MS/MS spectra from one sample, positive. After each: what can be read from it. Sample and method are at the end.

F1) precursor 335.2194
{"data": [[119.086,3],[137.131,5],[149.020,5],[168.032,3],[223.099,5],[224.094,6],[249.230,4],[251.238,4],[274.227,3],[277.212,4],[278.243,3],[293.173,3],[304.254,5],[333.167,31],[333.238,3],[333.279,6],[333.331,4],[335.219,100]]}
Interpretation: Best ion formula, uncertain: C18H32NaO4+. Another ion of the same compound would help confirm this. Observed at 557 s.

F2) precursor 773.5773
{"data": [[133.088,5],[184.073,71,"C5H15NO4P+"],[185.080,9],[195.094,5],[229.054,100],[230.059,13],[276.231,7,"C18H30NO+"],[337.108,5],[378.214,4],[505.328,5,"C26H50O7P+"],[759.650,4],[770.596,5],[771.485,5],[773.573,17,"precursor"]]}
Interpretation: A weak lead: PC 34:3, C42H78NO8P, [M+NH4]+. Confidence 0.53. Observed at 564 s.

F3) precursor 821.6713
{"data": [[125.001,4,"C2H6O4P+"],[138.838,5],[149.025,3],[168.078,8,"C5H15NO3P+"],[184.074,100,"C5H15NO4P+"],[185.077,7],[229.052,14],[230.058,5],[504.338,7],[505.337,4],[678.858,5],[803.539,3],[818.527,7],[819.683,5],[821.672,37,"precursor"]]}
Interpretation: Best ion formula, uncertain: C45H94N2O8P+. Confidence 0.62. Observed at 566 s.

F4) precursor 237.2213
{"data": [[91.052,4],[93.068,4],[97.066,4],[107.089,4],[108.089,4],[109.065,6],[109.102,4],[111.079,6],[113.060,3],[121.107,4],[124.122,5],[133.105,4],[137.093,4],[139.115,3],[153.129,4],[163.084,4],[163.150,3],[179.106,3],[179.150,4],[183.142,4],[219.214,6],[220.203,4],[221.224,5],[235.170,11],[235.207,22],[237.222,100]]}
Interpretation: The ion is C16H29O+. Observed at 567 s.

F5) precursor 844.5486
{"data": [[99.046,7],[184.074,100,"C5H15NO4P+"],[185.080,19],[192.063,9],[229.054,24],[308.962,9],[340.300,5,"C24H38N+"],[451.306,5,"C26H43O6+"],[485.323,6],[549.323,5],[658.519,8],[659.597,6],[660.601,8],[694.443,6],[784.584,5],[807.987,8],[828.564,6],[830.573,9],[833.513,4],[842.596,7],[844.543,22,"precursor"]]}
Interpretation: Likely formula C48H78NO9P ([M+H]+, ion C48H79NO9P+). Confidence 0.79. Observed at 582 s.

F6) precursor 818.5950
{"data": [[104.107,6,"C5H14NO+"],[125.008,5,"C2H5O6+"],[166.066,6,"C12H8N+"],[168.079,5,"C5H15NO3P+"],[184.074,100,"C5H15NO4P+"],[185.080,9],[229.055,70],[230.058,6],[231.060,10],[270.291,5],[295.106,5],[437.318,4],[450.306,8],[465.301,4],[563.521,4],[631.573,5],[632.546,3],[801.540,6],[815.028,4],[815.580,6],[815.720,5],[816.496,6],[816.638,6],[818.586,9,"precursor"]]}
Interpretation: Probably PC 36:2;O2, C44H84NO10P, as [M+H]+. A better scan would help confirm this. Confidence 0.74. Observed at 586 s.

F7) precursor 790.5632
{"data": [[126.063,8],[146.985,6,"C4H4O4P+"],[184.074,100,"C5H15NO4P+"],[185.078,15],[227.136,9],[229.053,44],[230.060,11],[337.092,6],[365.229,8,"C28H29+"],[407.156,9],[477.301,9,"C24H46O7P+"],[605.547,6],[606.548,5,"C38H72NO4+ (loss of C4H9O6P)"],[771.534,5],[787.591,10],[788.451,5],[788.533,10],[788.608,10],[790.559,11,"precursor"]]}
Interpretation: Best ion formula, uncertain: C42H81NO10P+. Confidence 0.53. Observed at 588 s.

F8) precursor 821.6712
{"data": [[168.079,5,"C5H15NO3P+"],[184.074,100,"C5H15NO4P+"],[185.075,7],[229.055,8],[479.264,3],[808.617,4],[819.591,6],[821.671,18,"precursor"]]}
Interpretation: Likely formula C45H93N2O8P ([M+H]+, ion C45H94N2O8P+). Class: Glycerophospholipids. A better scan would help confirm this. Confidence 0.77. Observed at 596 s.

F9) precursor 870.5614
{"data": [[125.002,7],[184.074,100,"C5H15NO4P+"],[185.078,4],[229.050,12,"C13H9O4+"],[306.961,9],[690.452,9,"C39H65NO7P+ (loss of C11H16O2)"],[841.541,5,"C49H78O9P+ (loss of CH3N)"],[849.615,4],[850.563,4],[851.612,3],[852.555,4,"C50H79NO8P+ (loss of H2O)"],[870.561,28,"precursor"]]}
Interpretation: Likely formula C50H80NO9P ([M+H]+, ion C50H81NO9P+). Confidence 0.78. Observed at 596 s.

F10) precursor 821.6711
{"data": [[149.095,5,"C10H13O+"],[168.078,8,"C5H15NO3P+"],[169.086,7,"C9H13O3+"],[184.073,100,"C5H15NO4P+"],[185.078,4],[186.080,5],[226.172,6],[229.054,20],[325.272,4],[395.160,5],[463.304,6],[464.303,4],[505.354,10],[516.275,7],[521.275,4],[546.371,4],[549.322,4],[549.490,3],[785.562,6],[802.545,3],[808.628,4],[818.589,4],[819.521,6],[819.606,6],[821.669,47,"precursor"]]}
Interpretation: Probably PC 37:0, C45H90NO8P, as [M+NH4]+. Confidence 0.79. Observed at 607 s.

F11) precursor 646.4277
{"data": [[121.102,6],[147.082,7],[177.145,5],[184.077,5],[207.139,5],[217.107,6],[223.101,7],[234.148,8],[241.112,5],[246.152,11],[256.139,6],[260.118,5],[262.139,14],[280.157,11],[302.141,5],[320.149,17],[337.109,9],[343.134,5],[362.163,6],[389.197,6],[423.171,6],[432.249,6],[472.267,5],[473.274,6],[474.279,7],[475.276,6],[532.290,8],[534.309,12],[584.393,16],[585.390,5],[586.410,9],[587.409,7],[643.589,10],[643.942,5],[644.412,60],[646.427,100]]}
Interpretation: Best ion formula, uncertain: C35H61NNaO8+. A better scan would help confirm this. Observed at 614 s.

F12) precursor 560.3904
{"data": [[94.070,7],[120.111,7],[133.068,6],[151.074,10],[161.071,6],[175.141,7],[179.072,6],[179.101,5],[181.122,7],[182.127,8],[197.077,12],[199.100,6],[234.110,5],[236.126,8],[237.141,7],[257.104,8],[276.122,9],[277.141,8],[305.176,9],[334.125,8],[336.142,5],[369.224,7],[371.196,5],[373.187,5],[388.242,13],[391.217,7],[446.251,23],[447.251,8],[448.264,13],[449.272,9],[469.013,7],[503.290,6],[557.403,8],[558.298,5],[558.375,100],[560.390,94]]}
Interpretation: Best ion formula, uncertain: C31H55NNaO6+. A better scan would help confirm this. Observed at 617 s.

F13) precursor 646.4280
{"data": [[121.016,6],[147.116,5],[189.129,8],[195.106,7],[207.135,7,"C11H20NaO2+"],[216.139,14,"C14H18NO+"],[223.097,7,"C12H15O4+"],[233.117,5,"C14H17O3+"],[234.147,17,"C12H21NNaO2+"],[235.134,6,"C14H19O3+"],[242.113,5],[244.136,8],[262.145,26,"C15H20NO3+"],[263.148,5],[278.137,8],[280.155,21,"C15H22NO4+"],[284.151,6,"C14H22NO5+"],[298.160,5,"C22H20N+"],[302.135,7,"C15H21NNaO4+"],[337.106,10],[362.159,13,"C17H25NNaO6+"],[396.273,6],[414.260,13,"C23H37NNaO4+"],[472.272,5],[474.281,29,"C25H41NNaO6+ (loss of C10H20O2)"],[475.287,16],[490.443,11,"C33H57NNa+ (loss of C2H4O8)"],[491.442,12],[526.389,12],[534.303,5,"C27H45NNaO8+ (loss of C8H16)"],[586.408,37,"C33H57NNaO6+ (loss of C2H4O2)"],[587.411,12],[643.590,5],[644.410,12],[644.510,17],[646.428,100,"precursor"]]}
Interpretation: Best ion formula, uncertain: C35H61NNaO8+. Confidence 0.69. Observed at 619 s.

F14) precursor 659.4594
{"data": [[109.142,4],[137.135,4],[181.128,4],[215.072,4,"C13H11O3+"],[224.156,4],[228.887,4],[230.992,4],[242.039,4],[252.120,4,"C11H19NNaO4+"],[260.125,5,"C13H19NNaO3+"],[269.151,5],[270.154,4,"C10H24NO7+"],[296.862,4],[332.208,4,"C16H30NO6+"],[333.143,10],[334.133,11],[335.274,5],[353.207,6],[357.254,7],[381.274,4],[417.201,6,"C20H30N2NaO6+"],[417.268,14],[420.269,6],[435.204,6],[443.311,4],[445.272,4],[487.311,5],[495.266,5],[547.334,11,"C28H48N2NaO7+ (loss of C8H16)"],[548.339,6],[599.436,5,"C34H60N2NaO5+ (loss of C2H4O2)"],[600.444,6],[645.458,4],[657.406,4],[657.443,4],[659.461,100,"precursor"]]}
Interpretation: Likely formula C36H64N2O7 ([M+Na]+, ion C36H64N2NaO7+). A better scan would help confirm this. Confidence 0.84. Observed at 622 s.

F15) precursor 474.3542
{"data": [[107.049,4,"C7H7O+"],[125.061,6,"C7H9O2+"],[135.045,7,"C8H7O2+"],[153.057,36],[154.059,4],[155.067,4],[171.065,26,"C8H11O4+"],[172.073,6],[252.125,3,"C13H18NO4+"],[283.199,6],[284.186,4,"C15H26NO4+ (loss of C14H22)"],[285.199,3],[360.217,3,"C21H30NO4+ (loss of C8H18)"],[362.228,3],[365.197,12],[366.208,4],[371.117,4],[417.301,3,"C26H41O4+ (loss of C3H7N)"],[417.345,4],[466.346,4],[472.250,4],[472.334,5],[472.399,3],[474.354,100,"precursor"]]}
Interpretation: Best ion formula, uncertain: C29H48NO4+. A better scan would help confirm this. Confidence 0.70. Observed at 623 s.

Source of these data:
Organism or sample type: Tunicata
MS platform: Bruker Maxis qTOF
Study design: Extracts of South African tunicates were profiled by LC-MS/MS for molecular networking. The runs are individual collected specimens with no designed comparison.
Preparation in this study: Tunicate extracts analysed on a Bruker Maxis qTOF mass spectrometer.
Run details: method: Bruker Maxis qTOF; material: tunicate extract; setting: South Africa marine collection
Data set: South African Tunicate Collection
